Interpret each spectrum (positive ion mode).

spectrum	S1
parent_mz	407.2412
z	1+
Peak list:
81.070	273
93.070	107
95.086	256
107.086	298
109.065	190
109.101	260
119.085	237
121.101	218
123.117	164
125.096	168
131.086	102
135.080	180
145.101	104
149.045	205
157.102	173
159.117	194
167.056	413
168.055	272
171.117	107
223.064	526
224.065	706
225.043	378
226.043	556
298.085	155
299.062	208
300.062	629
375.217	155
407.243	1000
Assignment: Tentative composition C23H35O6+. This ion alone may not settle the call. tR 629 s.
Fragment ions: m/z 407.243 C23H35O6+ (precursor); m/z 375.217 C22H31O5+ loss of CH4O; m/z 171.117 C13H15+; m/z 167.056 C5H11O6+; m/z 159.117 C12H15+; m/z 157.102 C12H13+; m/z 149.045 C5H9O5+; m/z 145.101 C11H13+; m/z 135.080 C9H11O+; m/z 131.086 C10H11+; m/z 125.096 C8H13O+; m/z 123.117 C9H15+; m/z 121.101 C9H13+; m/z 119.085 C9H11+; m/z 109.101 C8H13+; m/z 109.065 C7H9O+; m/z 107.086 C8H11+; m/z 95.086 C7H11+; m/z 93.070 C7H9+; m/z 81.070 C6H9+

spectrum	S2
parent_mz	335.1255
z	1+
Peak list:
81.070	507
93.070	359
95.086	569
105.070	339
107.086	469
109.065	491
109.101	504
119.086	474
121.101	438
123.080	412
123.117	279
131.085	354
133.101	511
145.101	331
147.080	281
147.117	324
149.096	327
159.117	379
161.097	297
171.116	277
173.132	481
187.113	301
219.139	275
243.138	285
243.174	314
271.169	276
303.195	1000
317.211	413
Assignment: Ion formula C19H20NaO4+; adduct and structure open. Likely class: Benzene and substituted derivatives. This ion alone may not settle the call. tR 632 s.
Fragment ions: m/z 243.138 C16H19O2+ loss of C3HNaO2; m/z 187.113 C13H15O+ loss of C6H5NaO3; m/z 173.132 C13H17+ loss of C6H3NaO4; m/z 171.116 C13H15+ loss of C6H5NaO4; m/z 161.097 C11H13O+ loss of C8H7NaO3; m/z 159.117 C12H15+ loss of C7H5NaO4; m/z 149.096 C10H13O+ loss of C9H7NaO3; m/z 147.117 C11H15+ loss of C8H5NaO4; m/z 147.080 C10H11O+ loss of C9H9NaO3; m/z 145.101 C11H13+ loss of C8H7NaO4; m/z 133.101 C10H13+; m/z 131.085 C10H11+; m/z 123.117 C9H15+; m/z 123.080 C8H11O+; m/z 121.101 C9H13+; m/z 119.086 C9H11+; m/z 109.101 C8H13+; m/z 109.065 C7H9O+; m/z 107.086 C8H11+; m/z 105.070 C8H9+; m/z 95.086 C7H11+; m/z 93.070 C7H9+; m/z 81.070 C6H9+

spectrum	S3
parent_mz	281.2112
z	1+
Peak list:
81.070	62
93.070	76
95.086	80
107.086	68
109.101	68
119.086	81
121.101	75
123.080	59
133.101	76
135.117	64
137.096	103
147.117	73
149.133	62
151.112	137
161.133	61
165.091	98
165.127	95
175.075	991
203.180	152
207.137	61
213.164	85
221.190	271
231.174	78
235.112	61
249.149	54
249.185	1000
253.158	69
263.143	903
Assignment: Tentative composition C17H29O3+. tR 618 s.

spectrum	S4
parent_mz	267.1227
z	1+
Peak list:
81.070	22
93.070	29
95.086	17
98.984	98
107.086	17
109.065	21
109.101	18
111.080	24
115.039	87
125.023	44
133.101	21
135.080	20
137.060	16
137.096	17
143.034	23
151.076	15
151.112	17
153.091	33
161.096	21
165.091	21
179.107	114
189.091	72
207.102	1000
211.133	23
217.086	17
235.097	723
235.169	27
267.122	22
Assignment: Ion C14H19O5+, likely [M+H]+ of C14H18O5; structure open. tR 616 s.
Fragment ions: m/z 267.122 C14H19O5+ (precursor); m/z 235.097 C13H15O4+ loss of CH4O; m/z 207.102 C12H15O3+ loss of C2H4O2; m/z 189.091 C12H13O2+ loss of C2H6O3; m/z 179.107 C11H15O2+ loss of C3H4O3; m/z 125.023 C6H5O3+ loss of C8H14O2; m/z 115.039 C5H7O3+ loss of C9H12O2

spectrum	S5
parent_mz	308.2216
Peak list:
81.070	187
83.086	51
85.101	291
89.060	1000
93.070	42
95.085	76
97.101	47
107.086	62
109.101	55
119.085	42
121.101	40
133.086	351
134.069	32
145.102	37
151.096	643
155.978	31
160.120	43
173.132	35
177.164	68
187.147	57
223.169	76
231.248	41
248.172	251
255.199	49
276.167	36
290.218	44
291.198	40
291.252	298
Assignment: Tentative composition C18H30NO3+. A better scan would help confirm this. tR 624 s.
Fragment ions: m/z 223.169 C14H23O2+ loss of C4H7NO; m/z 187.147 C14H19+ loss of C4H11NO3; m/z 177.164 C13H21+ loss of C5H9NO3; m/z 119.085 C9H11+ loss of C9H19NO3; m/z 109.101 C8H13+ loss of C10H17NO3; m/z 107.086 C8H11+; m/z 97.101 C7H13+; m/z 95.085 C7H11+; m/z 93.070 C7H9+; m/z 85.101 C6H13+; m/z 83.086 C6H11+; m/z 81.070 C6H9+

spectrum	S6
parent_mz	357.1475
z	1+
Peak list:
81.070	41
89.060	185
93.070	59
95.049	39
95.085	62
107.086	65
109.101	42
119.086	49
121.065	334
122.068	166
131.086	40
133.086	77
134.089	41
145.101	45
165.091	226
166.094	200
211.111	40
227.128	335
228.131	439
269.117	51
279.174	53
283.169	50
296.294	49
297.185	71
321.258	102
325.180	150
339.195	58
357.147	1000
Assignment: By mass alone: 145.101 C11H13+, 133.086 C6H13O3+, 131.086 C10H11+, 121.065 C8H9O+, 119.086 C9H11+, 109.101 C8H13+, 107.086 C8H11+, 95.085 C7H11+, 95.049 C6H7O+, 93.070 C7H9+, 89.060 C4H9O2+, 81.070 C6H9+. Commonly read as 133.086 (polyethylene glycol unit), 89.060 (polyethylene glycol unit), though other structures fit. tR 625 s.

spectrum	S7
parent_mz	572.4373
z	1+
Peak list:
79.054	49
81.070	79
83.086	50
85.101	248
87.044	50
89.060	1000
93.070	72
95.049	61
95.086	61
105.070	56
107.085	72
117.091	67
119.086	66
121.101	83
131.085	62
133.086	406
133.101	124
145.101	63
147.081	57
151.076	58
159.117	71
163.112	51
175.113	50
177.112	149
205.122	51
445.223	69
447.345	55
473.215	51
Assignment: Ion C28H62NO10+, likely [M+NH4]+ of C28H58O10; structure open. A better scan would help confirm this. tR 618 s.
Fragment ions: m/z 205.122 C13H17O2+; m/z 177.112 C8H17O4+; m/z 163.112 C11H15O+; m/z 159.117 C12H15+; m/z 151.076 C9H11O2+; m/z 147.081 C10H11O+; m/z 145.101 C11H13+; m/z 133.101 C10H13+; m/z 133.086 C6H13O3+; m/z 131.085 C10H11+; m/z 121.101 C9H13+; m/z 119.086 C9H11+; m/z 117.091 C6H13O2+; m/z 107.085 C8H11+; m/z 105.070 C8H9+; m/z 95.086 C7H11+; m/z 95.049 C6H7O+; m/z 93.070 C7H9+; m/z 89.060 C4H9O2+; m/z 87.044 C4H7O2+; m/z 85.101 C6H13+; m/z 83.086 C6H11+; m/z 81.070 C6H9+; m/z 79.054 C6H7+
Possible structures for C28H58O10 [M+NH4]+ (probability): CCCCCCCCCCOCCOCCOCCOCCOCCOCCOCCOCCOCCO 43%; CC(C)CCCCCCCOCCOCCOCCOCCOCCOCCOCCOCCOCCO 5%; not listed 52%

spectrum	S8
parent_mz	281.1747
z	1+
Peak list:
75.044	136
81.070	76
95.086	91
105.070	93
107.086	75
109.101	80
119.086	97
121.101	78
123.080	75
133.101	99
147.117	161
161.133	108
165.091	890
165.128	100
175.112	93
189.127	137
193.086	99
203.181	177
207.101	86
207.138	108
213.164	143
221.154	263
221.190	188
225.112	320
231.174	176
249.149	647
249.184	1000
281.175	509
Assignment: Ion C16H25O4+, likely [M+H]+ of C16H24O4; structure open. tR 620 s.
Fragment ions: m/z 281.175 C16H25O4+ (precursor); m/z 249.149 C15H21O3+ loss of CH4O; m/z 225.112 C12H17O4+ loss of C4H8; m/z 221.154 C14H21O2+ loss of C2H4O2; m/z 207.138 C13H19O2+ loss of C3H6O2; m/z 207.101 C12H15O3+ loss of C4H10O; m/z 193.086 C11H13O3+ loss of C5H12O; m/z 189.127 C13H17O+ loss of C3H8O3; m/z 175.112 C12H15O+ loss of C4H10O3; m/z 165.128 C11H17O+ loss of C5H8O3; m/z 165.091 C10H13O2+ loss of C6H12O2; m/z 161.133 C12H17+ loss of C4H8O4; m/z 147.117 C11H15+ loss of C5H10O4; m/z 133.101 C10H13+ loss of C6H12O4; m/z 123.080 C8H11O+ loss of C8H14O3; m/z 121.101 C9H13+ loss of C7H12O4; m/z 119.086 C9H11+ loss of C7H14O4; m/z 109.101 C8H13+ loss of C8H12O4; m/z 107.086 C8H11+ loss of C8H14O4; m/z 105.070 C8H9+ loss of C8H16O4; m/z 95.086 C7H11+ loss of C9H14O4; m/z 81.070 C6H9+; m/z 75.044 C3H7O2+

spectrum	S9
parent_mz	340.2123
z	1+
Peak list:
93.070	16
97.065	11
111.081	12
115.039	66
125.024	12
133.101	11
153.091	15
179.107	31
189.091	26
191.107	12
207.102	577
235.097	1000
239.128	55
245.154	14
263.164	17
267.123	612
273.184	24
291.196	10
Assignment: Tentative composition C18H30NO5+. tR 616 s.
Fragment ions: m/z 267.123 C14H19O5+ loss of C4H11N; m/z 239.128 C13H19O4+ loss of C5H11NO; m/z 207.102 C12H15O3+ loss of C6H15NO2; m/z 115.039 C5H7O3+

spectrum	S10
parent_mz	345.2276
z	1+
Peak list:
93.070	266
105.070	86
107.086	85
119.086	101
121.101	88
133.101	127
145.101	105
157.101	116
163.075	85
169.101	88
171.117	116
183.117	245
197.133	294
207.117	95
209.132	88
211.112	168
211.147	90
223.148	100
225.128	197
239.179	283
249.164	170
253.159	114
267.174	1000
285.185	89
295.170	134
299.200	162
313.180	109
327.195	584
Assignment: Ion formula C18H33O6+; adduct and structure open. This ion alone may not settle the call. Much of the strong signal is not assigned to this ion. tR 627 s.

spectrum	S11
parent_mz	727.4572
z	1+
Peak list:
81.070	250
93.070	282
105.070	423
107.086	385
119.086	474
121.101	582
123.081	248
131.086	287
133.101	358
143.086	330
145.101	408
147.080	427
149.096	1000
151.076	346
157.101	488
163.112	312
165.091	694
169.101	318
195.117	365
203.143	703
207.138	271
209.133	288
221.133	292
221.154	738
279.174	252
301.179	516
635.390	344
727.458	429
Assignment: Formula candidates: C46H63O7+ 0.56; C39H68O10P+ 0.11. If right, neutral C46H62O7, [M+H]+. Assuming C46H63O7+: fragments: 301.179 C19H25O3+, 279.174 C20H23O+, 221.154 C14H21O2+, 221.133 C17H17+, 209.133 C16H17+, 207.138 C13H19O2+, 203.143 C14H19O+, 195.117 C15H15+, 169.101 C13H13+, 165.091 C10H13O2+, 163.112 C11H15O+, 157.101 C12H13+, 151.076 C9H11O2+, 149.096 C10H13O+, 147.080 C10H11O+, 145.101 C11H13+, 143.086 C11H11+, 133.101 C10H13+, 131.086 C10H11+, 123.081 C8H11O+, 121.101 C9H13+, 119.086 C9H11+, 107.086 C8H11+, 105.070 C8H9+, 93.070 C7H9+, 81.070 C6H9+. tR 623 s.

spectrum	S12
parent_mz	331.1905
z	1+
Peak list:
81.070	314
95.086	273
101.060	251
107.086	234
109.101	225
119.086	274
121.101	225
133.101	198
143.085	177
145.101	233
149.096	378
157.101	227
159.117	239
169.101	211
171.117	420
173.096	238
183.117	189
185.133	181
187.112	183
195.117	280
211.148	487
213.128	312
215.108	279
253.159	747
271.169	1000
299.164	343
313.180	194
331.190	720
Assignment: Ion formula C20H27O4+; adduct and structure open. A better scan would help confirm this. tR 615 s.
Fragment ions: m/z 331.190 C20H27O4+ (precursor); m/z 313.180 C20H25O3+ loss of H2O; m/z 299.164 C19H23O3+ loss of CH4O; m/z 271.169 C18H23O2+ loss of C2H4O2; m/z 253.159 C18H21O+ loss of C2H6O3; m/z 215.108 C14H15O2+ loss of C6H12O2; m/z 213.128 C15H17O+ loss of C5H10O3; m/z 211.148 C16H19+ loss of C4H8O4; m/z 195.117 C15H15+ loss of C5H12O4; m/z 187.112 C13H15O+ loss of C7H12O3; m/z 185.133 C14H17+ loss of C6H10O4; m/z 183.117 C14H15+ loss of C6H12O4; m/z 173.096 C12H13O+ loss of C8H14O3; m/z 171.117 C13H15+ loss of C7H12O4; m/z 169.101 C13H13+ loss of C7H14O4; m/z 159.117 C12H15+ loss of C8H12O4; m/z 157.101 C12H13+ loss of C8H14O4; m/z 149.096 C10H13O+ loss of C10H14O3; m/z 145.101 C11H13+ loss of C9H14O4; m/z 143.085 C11H11+ loss of C9H16O4; m/z 133.101 C10H13+ loss of C10H14O4; m/z 121.101 C9H13+; m/z 119.086 C9H11+; m/z 109.101 C8H13+; m/z 107.086 C8H11+; m/z 101.060 C5H9O2+; m/z 95.086 C7H11+; m/z 81.070 C6H9+

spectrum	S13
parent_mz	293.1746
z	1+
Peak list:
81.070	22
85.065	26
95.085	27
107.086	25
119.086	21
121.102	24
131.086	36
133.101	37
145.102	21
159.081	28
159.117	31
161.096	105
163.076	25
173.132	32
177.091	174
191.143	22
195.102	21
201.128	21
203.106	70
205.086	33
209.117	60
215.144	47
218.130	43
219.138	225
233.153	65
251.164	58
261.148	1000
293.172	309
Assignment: Ion C17H25O4+, likely [M+H]+ of C17H24O4; structure open. tR 630 s.
Fragment ions: m/z 293.172 C17H25O4+ (precursor); m/z 261.148 C16H21O3+ loss of CH4O; m/z 251.164 C15H23O3+ loss of C2H2O; m/z 233.153 C15H21O2+ loss of C2H4O2; m/z 219.138 C14H19O2+ loss of C3H6O2; m/z 215.144 C15H19O+ loss of C2H6O3; m/z 209.117 C12H17O3+ loss of C5H8O; m/z 203.106 C13H15O2+ loss of C4H10O2; m/z 177.091 C11H13O2+ loss of C6H12O2; m/z 161.096 C11H13O+ loss of C6H12O3

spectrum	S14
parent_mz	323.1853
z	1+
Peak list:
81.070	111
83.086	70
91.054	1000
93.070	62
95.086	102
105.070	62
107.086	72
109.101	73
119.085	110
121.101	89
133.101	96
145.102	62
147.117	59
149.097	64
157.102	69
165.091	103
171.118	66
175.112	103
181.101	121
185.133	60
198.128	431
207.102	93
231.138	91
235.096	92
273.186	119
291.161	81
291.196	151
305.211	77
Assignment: Tentative composition C18H27O5+. tR 617 s.
Fragment ions: m/z 235.096 C13H15O4+ loss of C5H12O; m/z 231.138 C15H19O2+ loss of C3H8O3; m/z 207.102 C12H15O3+ loss of C6H12O2; m/z 185.133 C14H17+ loss of C4H10O5; m/z 175.112 C12H15O+ loss of C6H12O4; m/z 171.118 C13H15+ loss of C5H12O5; m/z 165.091 C10H13O2+ loss of C8H14O3; m/z 157.102 C12H13+ loss of C6H14O5; m/z 149.097 C10H13O+ loss of C8H14O4; m/z 147.117 C11H15+ loss of C7H12O5; m/z 145.102 C11H13+ loss of C7H14O5; m/z 133.101 C10H13+ loss of C8H14O5; m/z 121.101 C9H13+; m/z 119.085 C9H11+; m/z 109.101 C8H13+; m/z 107.086 C8H11+; m/z 105.070 C8H9+; m/z 95.086 C7H11+; m/z 93.070 C7H9+; m/z 91.054 C7H7+; m/z 83.086 C6H11+; m/z 81.070 C6H9+

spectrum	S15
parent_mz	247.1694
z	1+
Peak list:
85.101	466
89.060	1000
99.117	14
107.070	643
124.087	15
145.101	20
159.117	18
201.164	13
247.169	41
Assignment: Ion C16H23O2+, likely [M+H]+ of C16H22O2; structure open. tR 621 s.
Fragment ions: m/z 247.169 C16H23O2+ (precursor); m/z 85.101 C6H13+ loss of C10H10O2

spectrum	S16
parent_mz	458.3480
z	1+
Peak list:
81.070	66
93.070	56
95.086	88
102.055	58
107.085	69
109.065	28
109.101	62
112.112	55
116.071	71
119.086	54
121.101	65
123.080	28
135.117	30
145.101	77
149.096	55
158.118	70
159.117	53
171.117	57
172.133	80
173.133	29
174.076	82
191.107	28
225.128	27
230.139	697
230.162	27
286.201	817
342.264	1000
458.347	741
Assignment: Formula candidates: C25H48NO6+ 0.86. Assuming C25H48NO6+: assigned ions: 342.264 C19H36NO4+, 286.201 C15H28NO4+, 230.139 C11H20NO4+, 174.076 C7H12NO4+, 172.133 C9H18NO2+, 171.117 C13H15+, 159.117 C12H15+, 158.118 C8H16NO2+, 149.096 C10H13O+, 145.101 C11H13+, 121.101 C9H13+, 119.086 C9H11+, 116.071 C5H10NO2+, 112.112 C7H14N+, 109.101 C8H13+, 107.085 C8H11+, 102.055 C4H8NO2+, 95.086 C7H11+, 93.070 C7H9+, 81.070 C6H9+. tR 619 s.

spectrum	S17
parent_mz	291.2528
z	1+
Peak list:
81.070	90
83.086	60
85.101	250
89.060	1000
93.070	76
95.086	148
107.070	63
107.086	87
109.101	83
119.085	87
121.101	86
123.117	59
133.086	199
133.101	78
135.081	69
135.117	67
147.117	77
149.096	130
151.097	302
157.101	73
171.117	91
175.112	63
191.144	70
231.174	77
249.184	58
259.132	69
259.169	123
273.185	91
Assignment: Ion C16H35O4+, likely [M+H]+ of C16H34O4; structure open. A better scan would help confirm this. tR 623 s.
Fragment ions: m/z 151.097 C6H15O4+ loss of C10H20; m/z 147.117 C11H15+ loss of C5H20O4; m/z 135.117 C10H15+ loss of C6H20O4; m/z 133.101 C10H13+ loss of C6H22O4; m/z 123.117 C9H15+ loss of C7H20O4; m/z 121.101 C9H13+ loss of C7H22O4; m/z 119.085 C9H11+ loss of C7H24O4; m/z 109.101 C8H13+ loss of C8H22O4; m/z 107.086 C8H11+ loss of C8H24O4; m/z 107.070 C4H11O3+ loss of C12H24O; m/z 95.086 C7H11+ loss of C9H24O4; m/z 93.070 C7H9+ loss of C9H26O4; m/z 85.101 C6H13+; m/z 83.086 C6H11+; m/z 81.070 C6H9+
Possible structures for C16H34O4 [M+H]+ (probability): 2-[2-(2-decoxyethoxy)ethoxy]ethanol, CCCCCCCCCCOCCOCCOCCO 22%; not listed 78%

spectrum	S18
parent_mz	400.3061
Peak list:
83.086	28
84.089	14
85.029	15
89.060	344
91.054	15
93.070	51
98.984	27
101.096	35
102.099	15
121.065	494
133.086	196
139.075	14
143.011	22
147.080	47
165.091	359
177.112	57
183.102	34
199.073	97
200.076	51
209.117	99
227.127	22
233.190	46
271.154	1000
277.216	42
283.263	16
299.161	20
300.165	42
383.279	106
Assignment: [M+NH4]+ of C22H38O5; a weak lead is Triton X-45(n=4), CC(C)(C)CC(C)(C)c1ccc(OCCOCCOCCOCCO)cc1 or something close to it. tR 625 s.
Fragment ions: m/z 383.279 C22H39O5+ loss of NH3; m/z 271.154 C14H23O5+ loss of C8H19N; m/z 209.117 C12H17O3+ loss of C10H25NO2; m/z 165.091 C10H13O2+; m/z 147.080 C10H11O+; m/z 121.065 C8H9O+; m/z 93.070 C7H9+
Possible structures for C22H38O5 [M+NH4]+ (probability): Triton X-45(n=4), CC(C)(C)CC(C)(C)c1ccc(OCCOCCOCCOCCO)cc1 35%; not listed 65%

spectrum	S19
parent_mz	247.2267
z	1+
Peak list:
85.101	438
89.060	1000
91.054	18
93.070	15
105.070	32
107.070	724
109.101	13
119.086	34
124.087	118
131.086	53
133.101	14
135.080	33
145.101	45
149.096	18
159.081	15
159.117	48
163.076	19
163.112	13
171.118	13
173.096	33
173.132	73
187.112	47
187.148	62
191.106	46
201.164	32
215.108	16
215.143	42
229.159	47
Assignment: Ion C14H31O3+, likely [M+H]+ of C14H30O3; structure open. tR 623 s.
Fragment ions: m/z 107.070 C4H11O3+ loss of C10H20; m/z 85.101 C6H13+ loss of C8H18O3

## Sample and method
Source given for the study: environmental samples
Instrument: Q Exactive
Method: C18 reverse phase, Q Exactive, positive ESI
Extract: solid phase extraction (PPL), methanol
Material: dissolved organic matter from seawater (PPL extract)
Dataset: Lab ETNP 2017 and 2018
